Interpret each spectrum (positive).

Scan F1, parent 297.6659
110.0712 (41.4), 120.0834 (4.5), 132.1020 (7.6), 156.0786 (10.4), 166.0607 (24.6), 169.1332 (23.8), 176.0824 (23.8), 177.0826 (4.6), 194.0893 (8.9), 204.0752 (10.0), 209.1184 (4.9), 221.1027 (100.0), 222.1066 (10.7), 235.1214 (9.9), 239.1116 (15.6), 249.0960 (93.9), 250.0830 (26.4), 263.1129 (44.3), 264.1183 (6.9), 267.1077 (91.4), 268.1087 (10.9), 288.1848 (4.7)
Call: No annotation. Retention 2.5 min.

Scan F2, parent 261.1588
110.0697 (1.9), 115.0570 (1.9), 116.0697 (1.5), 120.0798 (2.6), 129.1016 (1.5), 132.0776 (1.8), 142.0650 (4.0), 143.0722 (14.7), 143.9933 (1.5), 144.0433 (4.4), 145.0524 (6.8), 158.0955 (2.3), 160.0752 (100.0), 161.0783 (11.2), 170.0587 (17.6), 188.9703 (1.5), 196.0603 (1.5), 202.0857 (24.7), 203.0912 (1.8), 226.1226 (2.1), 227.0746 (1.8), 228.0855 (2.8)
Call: Neutral losses: C3H9N to 202.0857. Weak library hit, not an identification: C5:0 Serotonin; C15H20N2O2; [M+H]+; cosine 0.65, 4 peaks. Retention 2.7 min.

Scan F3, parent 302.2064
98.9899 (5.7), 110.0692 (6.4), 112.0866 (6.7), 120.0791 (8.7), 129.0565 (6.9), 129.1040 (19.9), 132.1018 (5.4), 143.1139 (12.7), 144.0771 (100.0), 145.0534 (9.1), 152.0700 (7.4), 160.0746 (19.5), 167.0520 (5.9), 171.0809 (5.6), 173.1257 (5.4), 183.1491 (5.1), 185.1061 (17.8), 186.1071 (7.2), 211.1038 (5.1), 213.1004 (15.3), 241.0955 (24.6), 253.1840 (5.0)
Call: By mass alone: 144.0771 C5H10N3O2+, 132.1018 C6H14NO2+, 112.0866 C5H10N3+. Retention 2.9 min.

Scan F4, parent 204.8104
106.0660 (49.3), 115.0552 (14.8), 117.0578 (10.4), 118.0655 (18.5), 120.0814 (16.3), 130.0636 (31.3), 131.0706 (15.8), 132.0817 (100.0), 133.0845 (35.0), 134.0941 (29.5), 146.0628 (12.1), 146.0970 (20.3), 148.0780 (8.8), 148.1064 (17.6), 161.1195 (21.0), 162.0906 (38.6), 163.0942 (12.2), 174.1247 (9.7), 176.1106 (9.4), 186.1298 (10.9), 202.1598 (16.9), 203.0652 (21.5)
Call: Unknown. Retention 3.3 min.

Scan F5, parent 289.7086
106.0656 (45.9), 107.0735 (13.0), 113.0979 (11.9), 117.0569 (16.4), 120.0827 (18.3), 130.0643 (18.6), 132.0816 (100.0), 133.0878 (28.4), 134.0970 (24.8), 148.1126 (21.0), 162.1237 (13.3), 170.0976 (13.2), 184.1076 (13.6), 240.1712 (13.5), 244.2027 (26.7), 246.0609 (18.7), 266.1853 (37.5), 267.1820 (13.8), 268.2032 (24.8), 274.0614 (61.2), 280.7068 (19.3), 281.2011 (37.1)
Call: Not annotated. Retention 4.0 min.

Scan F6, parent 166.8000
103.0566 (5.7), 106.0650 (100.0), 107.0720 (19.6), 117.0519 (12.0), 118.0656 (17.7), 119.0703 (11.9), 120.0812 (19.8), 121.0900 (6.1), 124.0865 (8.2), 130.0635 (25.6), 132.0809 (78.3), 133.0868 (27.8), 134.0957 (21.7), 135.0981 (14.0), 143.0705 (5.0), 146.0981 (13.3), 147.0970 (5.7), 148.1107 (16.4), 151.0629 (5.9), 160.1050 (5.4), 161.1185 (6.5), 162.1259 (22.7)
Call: Not annotated. Retention 4.0 min.

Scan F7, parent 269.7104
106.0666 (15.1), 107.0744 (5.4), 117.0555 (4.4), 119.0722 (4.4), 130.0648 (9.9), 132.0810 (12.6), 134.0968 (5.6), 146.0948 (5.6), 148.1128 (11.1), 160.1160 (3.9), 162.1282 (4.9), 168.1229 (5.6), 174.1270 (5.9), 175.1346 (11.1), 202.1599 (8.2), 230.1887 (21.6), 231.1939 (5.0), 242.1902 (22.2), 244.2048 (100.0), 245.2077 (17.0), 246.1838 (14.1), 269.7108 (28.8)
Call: Unknown. Retention 4.4 min.

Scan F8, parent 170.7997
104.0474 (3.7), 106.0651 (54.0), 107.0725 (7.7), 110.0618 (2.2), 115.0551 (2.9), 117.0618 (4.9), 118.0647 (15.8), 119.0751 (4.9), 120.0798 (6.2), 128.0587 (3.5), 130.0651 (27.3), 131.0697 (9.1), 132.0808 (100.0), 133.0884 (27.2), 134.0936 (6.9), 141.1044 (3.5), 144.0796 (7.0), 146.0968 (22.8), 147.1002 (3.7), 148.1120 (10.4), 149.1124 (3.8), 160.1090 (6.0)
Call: No confident match or formula. Retention 4.7 min.

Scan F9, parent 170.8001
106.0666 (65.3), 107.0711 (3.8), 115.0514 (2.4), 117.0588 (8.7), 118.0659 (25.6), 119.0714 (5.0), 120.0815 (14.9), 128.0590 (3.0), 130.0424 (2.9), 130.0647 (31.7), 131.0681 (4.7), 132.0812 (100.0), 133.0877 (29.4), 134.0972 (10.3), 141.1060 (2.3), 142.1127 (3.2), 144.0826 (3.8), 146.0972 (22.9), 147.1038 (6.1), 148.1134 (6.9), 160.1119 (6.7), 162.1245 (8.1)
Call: No confident match or formula. Retention 4.7 min.

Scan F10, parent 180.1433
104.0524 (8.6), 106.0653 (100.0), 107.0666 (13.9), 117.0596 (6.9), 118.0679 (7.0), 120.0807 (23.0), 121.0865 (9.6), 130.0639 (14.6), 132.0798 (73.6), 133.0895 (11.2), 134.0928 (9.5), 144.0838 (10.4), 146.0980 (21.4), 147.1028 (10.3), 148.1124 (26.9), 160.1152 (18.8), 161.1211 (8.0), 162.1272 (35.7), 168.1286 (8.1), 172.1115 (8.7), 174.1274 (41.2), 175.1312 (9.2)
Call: No confident match or formula. Retention 4.9 min.

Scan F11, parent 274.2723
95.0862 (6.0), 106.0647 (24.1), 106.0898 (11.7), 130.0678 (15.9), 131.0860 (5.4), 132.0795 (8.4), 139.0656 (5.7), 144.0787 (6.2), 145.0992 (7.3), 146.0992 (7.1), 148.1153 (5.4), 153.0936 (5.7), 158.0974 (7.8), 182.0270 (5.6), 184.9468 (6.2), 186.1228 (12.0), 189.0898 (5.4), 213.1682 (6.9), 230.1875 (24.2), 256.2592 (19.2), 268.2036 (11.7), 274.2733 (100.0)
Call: Unknown. Retention 4.9 min.

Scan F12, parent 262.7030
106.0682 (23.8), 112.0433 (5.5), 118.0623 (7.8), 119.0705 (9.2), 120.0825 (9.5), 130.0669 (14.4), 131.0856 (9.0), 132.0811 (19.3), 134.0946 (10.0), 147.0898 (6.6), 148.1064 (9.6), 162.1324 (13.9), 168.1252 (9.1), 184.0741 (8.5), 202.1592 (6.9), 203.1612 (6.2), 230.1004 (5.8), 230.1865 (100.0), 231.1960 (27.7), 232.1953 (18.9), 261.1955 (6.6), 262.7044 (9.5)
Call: No annotation. Retention 4.9 min.

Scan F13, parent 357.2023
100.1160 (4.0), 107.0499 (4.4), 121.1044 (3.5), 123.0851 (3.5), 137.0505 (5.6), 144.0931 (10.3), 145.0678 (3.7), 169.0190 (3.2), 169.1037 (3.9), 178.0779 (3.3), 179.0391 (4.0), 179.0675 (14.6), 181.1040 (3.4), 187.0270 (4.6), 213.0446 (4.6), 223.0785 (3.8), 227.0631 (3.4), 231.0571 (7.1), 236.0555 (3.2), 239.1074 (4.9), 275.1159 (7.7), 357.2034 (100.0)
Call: No annotation. Retention 5.5 min.

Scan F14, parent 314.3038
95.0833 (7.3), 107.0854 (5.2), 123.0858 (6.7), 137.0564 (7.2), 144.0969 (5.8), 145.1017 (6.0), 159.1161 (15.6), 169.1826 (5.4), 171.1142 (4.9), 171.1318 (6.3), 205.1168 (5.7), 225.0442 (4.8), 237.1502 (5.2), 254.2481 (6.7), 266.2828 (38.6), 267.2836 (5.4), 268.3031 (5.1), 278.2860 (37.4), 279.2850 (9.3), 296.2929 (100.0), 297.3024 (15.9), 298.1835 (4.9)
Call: Neutral losses: H2O to 296.2929. By mass alone: 107.0854 C8H11+. Retention 5.9 min.

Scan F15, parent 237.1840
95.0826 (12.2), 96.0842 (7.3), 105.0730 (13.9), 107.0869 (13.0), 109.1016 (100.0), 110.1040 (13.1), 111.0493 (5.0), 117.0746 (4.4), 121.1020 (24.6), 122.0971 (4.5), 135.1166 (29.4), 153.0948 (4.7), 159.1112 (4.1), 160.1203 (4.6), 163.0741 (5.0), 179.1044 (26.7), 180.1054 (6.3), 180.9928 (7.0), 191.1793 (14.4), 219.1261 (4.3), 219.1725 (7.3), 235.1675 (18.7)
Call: Neutral losses: CH2O2 to 191.1793. The ion is C15H25O2+. This scan alone may not settle the call. Retention 6.1 min.

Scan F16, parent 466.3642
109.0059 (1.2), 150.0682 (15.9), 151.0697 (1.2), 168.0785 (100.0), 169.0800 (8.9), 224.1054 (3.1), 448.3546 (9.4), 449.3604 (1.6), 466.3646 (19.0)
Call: Best ion formula, uncertain: C24H53NO5P+. Retention 6.2 min.

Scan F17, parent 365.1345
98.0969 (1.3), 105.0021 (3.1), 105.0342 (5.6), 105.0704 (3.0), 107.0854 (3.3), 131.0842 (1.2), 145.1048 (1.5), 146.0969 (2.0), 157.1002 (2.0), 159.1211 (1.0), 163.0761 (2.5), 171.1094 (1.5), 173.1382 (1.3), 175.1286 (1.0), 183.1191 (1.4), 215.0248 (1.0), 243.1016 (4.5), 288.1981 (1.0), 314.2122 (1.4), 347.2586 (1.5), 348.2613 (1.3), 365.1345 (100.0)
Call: Best ion formula, uncertain: C20H22NaO5+. This ion alone may not settle the call. Retention 6.2 min.

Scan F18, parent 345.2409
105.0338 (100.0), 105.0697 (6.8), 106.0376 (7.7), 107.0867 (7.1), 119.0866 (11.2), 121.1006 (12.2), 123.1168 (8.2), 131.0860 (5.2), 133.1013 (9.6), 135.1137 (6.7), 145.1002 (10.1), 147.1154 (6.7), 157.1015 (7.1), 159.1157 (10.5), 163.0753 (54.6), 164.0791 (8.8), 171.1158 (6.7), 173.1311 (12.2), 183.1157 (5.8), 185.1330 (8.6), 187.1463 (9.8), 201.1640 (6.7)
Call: By mass alone: 133.1013 C10H13+, 123.1168 C9H15+, 121.1006 C9H13+. Retention 6.2 min.

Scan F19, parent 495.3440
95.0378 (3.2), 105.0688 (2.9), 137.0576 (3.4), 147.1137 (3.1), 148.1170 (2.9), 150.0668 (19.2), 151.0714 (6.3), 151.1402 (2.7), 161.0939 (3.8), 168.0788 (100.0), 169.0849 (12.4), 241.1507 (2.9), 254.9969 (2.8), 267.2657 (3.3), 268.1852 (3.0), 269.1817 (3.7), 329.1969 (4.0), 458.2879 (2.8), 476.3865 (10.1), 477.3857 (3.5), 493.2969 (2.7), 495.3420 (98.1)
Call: Best ion formula, uncertain: C30H48NaO4+. Retention 6.8 min.
Structure candidates for C30H48O4 [M+Na]+, most likely first: 26% Corosolic acid, CC1CCC2(C(=O)O)CCC3(C)C(=CCC4C5(C)CC(O)C(O)C(C)(C)C5CCC43C)C2C1C; 74% something else

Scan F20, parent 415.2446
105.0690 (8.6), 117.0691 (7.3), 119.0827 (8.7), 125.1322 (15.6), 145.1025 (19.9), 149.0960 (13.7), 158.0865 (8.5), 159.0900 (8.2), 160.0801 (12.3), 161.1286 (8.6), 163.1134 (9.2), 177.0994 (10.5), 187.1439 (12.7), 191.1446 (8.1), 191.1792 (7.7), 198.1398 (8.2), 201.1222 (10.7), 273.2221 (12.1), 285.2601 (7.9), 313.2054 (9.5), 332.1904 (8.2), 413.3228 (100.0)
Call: By mass alone: 161.1286 C7H17N2O2+, 149.0960 C10H13O+, 125.1322 C9H17+. Retention 7.5 min.

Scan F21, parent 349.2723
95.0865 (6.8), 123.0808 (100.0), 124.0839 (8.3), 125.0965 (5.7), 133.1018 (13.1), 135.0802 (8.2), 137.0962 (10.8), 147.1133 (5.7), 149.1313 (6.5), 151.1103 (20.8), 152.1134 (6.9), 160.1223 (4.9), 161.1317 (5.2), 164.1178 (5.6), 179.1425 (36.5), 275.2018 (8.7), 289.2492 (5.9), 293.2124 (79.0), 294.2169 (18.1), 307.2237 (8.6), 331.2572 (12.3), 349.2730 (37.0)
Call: C22H37O3+; most likely C22H36O3 as [M+H]+. No structure assigned. Retention 7.5 min.
Structure candidates for C22H36O3 [M+H]+, most likely first: 30% CCCC=Cc1oc(CCCCCCCCCCC(=O)O)c(C)c1C; 70% something else

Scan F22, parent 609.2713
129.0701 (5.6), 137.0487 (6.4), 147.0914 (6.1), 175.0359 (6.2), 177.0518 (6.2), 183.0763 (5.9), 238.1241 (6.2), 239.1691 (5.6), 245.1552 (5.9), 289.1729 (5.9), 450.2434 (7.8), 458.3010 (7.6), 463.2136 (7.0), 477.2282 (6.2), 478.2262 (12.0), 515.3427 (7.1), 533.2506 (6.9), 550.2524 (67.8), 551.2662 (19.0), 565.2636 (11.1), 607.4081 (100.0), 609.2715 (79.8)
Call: Best ion formula, uncertain: C35H37N4O6+. This scan alone may not settle the call. Retention 7.6 min.

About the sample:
Source given for the study: Coral
Instrument: Q Exactive
Project: Coral Organelles
MassIVE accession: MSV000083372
